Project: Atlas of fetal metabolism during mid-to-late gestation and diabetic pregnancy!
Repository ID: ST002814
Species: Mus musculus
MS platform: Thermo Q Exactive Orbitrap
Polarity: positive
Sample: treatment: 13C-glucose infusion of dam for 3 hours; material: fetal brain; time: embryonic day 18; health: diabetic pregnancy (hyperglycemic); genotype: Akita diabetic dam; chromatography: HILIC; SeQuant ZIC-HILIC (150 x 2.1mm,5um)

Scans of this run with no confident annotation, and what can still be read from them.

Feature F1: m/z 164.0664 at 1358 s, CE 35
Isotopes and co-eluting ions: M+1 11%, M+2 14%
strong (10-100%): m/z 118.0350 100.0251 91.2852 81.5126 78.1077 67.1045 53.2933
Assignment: Likely magnesium adduct ion: MgC6H10N3O+. This scan alone may not settle the call.

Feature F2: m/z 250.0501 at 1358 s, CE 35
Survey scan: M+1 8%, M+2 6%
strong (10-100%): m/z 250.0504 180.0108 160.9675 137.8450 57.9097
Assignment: Composition C7H17KNO4S+; not identified further. Another ion of the same compound would help confirm this.

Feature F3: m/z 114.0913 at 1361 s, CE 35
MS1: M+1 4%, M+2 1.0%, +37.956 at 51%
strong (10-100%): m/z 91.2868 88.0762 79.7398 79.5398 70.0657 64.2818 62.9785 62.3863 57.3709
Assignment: Composition C6H12NO+; not identified further. This scan alone may not settle the call.
Structure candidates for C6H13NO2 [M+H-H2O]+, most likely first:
  4-(2-Hydroxyethyl)morpholine, OCCN1CCOCC1 0.28
  something else 0.72
Assigned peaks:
  m/z 70.0657 C4H8N+
  m/z 88.0762 C4H10NO+
